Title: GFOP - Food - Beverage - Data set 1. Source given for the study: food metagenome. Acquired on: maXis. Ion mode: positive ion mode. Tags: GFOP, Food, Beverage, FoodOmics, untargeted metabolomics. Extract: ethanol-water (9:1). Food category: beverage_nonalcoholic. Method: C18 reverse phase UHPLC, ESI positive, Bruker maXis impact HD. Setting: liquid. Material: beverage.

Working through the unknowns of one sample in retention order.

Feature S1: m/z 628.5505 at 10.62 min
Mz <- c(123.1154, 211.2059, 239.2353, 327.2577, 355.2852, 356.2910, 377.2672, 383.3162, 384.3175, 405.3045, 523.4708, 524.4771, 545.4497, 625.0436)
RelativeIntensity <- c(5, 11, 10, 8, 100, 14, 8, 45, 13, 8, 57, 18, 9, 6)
Tentative composition C37H74NO6+.
Annotated peaks: 211.2059 C14H27O+; 355.2852 C21H39O4+; 383.3162 C23H43O4+

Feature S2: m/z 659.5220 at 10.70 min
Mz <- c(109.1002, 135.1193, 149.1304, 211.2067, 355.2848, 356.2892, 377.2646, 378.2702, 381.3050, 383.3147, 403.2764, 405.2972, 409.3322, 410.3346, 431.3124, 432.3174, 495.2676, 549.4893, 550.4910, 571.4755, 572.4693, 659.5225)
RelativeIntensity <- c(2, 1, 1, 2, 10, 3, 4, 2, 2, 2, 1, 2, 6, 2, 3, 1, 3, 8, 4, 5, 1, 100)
C39H72NaO6+; most likely C39H72O6 as [M+Na]+. No structure assigned. Likely class: Glycerolipids. A better scan would help confirm this.
Annotated peaks: 211.2067 C14H27O+; 355.2848 C21H39O4+; 383.3147 C21H44NaO4+; 405.2972 C23H42NaO4+; 409.3322 C25H45O4+; 549.4893 C35H65O4+; 571.4755 C37H63O4+ (loss of C2H9NaO2); 659.5225 C39H72NaO6+ precursor

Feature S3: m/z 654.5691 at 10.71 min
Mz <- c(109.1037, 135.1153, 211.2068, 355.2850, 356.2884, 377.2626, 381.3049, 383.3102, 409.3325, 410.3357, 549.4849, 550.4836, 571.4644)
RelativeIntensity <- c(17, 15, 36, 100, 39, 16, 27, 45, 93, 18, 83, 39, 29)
Tentative composition C39H76NO6+. This ion alone may not settle the call.

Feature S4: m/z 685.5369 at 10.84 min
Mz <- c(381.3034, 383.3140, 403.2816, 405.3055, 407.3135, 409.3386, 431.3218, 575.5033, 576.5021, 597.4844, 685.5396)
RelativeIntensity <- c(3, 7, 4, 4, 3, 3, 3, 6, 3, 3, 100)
C41H74NaO6+; most likely C41H74O6 as [M+Na]+. No structure assigned. Likely class: Glycerolipids.
Annotated peaks: 383.3140 C21H44NaO4+; 403.2816 C23H40NaO4+; 407.3135 C23H44NaO4+; 685.5396 C41H74NaO6+ precursor

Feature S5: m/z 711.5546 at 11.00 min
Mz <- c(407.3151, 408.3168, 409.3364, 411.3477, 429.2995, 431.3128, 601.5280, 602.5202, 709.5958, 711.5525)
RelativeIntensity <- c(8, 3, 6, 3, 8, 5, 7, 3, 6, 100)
The ion is C43H76NaO6+. A better scan would help confirm this.

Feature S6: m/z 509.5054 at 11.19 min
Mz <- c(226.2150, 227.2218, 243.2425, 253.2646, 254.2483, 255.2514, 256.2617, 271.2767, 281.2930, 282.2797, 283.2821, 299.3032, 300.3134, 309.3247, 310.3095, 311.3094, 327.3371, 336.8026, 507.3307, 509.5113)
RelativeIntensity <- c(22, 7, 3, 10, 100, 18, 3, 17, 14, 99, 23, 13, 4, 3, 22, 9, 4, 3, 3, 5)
Ranked ion formulas (unconfirmed): C32H65N2O2+, score 0.28.

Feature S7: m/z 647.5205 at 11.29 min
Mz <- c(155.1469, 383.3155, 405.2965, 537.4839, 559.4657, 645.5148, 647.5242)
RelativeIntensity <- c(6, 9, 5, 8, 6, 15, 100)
Tentative composition C38H72NaO6+. A better scan would help confirm this.

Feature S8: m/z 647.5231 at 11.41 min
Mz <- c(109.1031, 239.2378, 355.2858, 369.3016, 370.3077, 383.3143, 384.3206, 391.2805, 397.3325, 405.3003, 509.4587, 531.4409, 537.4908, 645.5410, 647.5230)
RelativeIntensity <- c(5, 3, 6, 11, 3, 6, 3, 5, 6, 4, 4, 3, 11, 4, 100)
Tentative composition C38H72NaO6+.
Annotated peaks: 239.2378 C16H31O+; 355.2858 C21H39O4+; 369.3016 C22H41O4+; 383.3143 C21H44NaO4+; 397.3325 C24H45O4+; 509.4587 C32H61O4+; 531.4409 C32H60NaO4+; 537.4908 C34H65O4+; 647.5230 C38H72NaO6+ precursor
